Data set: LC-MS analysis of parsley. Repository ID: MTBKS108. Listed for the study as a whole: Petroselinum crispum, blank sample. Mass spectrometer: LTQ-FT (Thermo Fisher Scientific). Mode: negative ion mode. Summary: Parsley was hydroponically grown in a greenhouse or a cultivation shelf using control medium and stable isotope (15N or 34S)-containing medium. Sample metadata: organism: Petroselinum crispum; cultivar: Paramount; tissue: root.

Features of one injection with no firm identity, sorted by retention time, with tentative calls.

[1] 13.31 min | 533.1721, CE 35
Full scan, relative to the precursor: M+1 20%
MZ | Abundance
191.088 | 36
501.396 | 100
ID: Ion formula probably C19H33O17-. A better scan would help confirm this. Some main peaks are unassigned, so the spectrum may be mixed.

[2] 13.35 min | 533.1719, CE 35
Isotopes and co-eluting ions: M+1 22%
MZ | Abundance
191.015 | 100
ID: Ion formula probably C19H33O17-. A better scan would help confirm this.

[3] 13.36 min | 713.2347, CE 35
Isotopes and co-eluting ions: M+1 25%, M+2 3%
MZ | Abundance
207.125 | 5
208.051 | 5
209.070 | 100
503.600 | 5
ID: Ion formula probably C25H45O23-. This ion alone may not settle the call. Some main peaks are unassigned, so the spectrum may be mixed.

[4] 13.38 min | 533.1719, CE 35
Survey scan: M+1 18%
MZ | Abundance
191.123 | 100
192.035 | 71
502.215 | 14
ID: Ion formula probably C19H33O17-. A better scan would help confirm this. Some main peaks are unassigned, so the spectrum may be mixed.

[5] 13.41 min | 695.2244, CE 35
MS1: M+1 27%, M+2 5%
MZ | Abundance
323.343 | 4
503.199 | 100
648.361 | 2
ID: Ion formula probably C25H43O22-. Estimated probability 0.84.
Peak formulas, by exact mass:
503.199: C19H35O15-

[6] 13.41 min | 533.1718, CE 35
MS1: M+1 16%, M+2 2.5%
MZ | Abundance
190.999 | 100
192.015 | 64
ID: Ion formula probably C19H33O17-. A better scan would help confirm this. Estimated probability 0.83.
Chance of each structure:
Glycan 3-Fucosyllactose, CC1OC(OC2C(O)C(O)OC(CO)C2OC2OC(CO)C(O)C(O)C2O)C(O)C(O)C1O as [M+HCOO]- (3%)
OCC(O)C1OC(O)C(O)C(OC2OC(CO)C(OC3OC(CO)C(O)C(O)C3O)C(O)C2O)C1O as [M-H]- (3%)
OCC(O)C1OC(OCC2OC(OC3C(O)OC(CO)C(O)C3O)C(O)C(O)C2O)C(O)C(O)C1O as [M-H]- (3%)
OCC(O)C1OC(OCC2OC(O)C(O)C(O)C2O)C(O)C(O)C1OC1OC(CO)C(O)C(O)C1O as [M-H]- (3%)
something else (88%)

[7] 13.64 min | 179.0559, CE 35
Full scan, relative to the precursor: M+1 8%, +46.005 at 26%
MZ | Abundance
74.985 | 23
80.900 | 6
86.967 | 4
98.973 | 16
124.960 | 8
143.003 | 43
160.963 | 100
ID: Ion formula probably C6H11O6-. Some main peaks are unassigned, so the spectrum may be mixed.

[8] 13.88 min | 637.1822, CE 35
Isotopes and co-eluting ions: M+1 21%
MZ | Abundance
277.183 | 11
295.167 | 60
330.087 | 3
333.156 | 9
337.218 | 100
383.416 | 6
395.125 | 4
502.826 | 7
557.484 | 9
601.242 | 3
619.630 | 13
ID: Tentative formulas, best first: C35H29N2O10- (68% of fragment height). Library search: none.
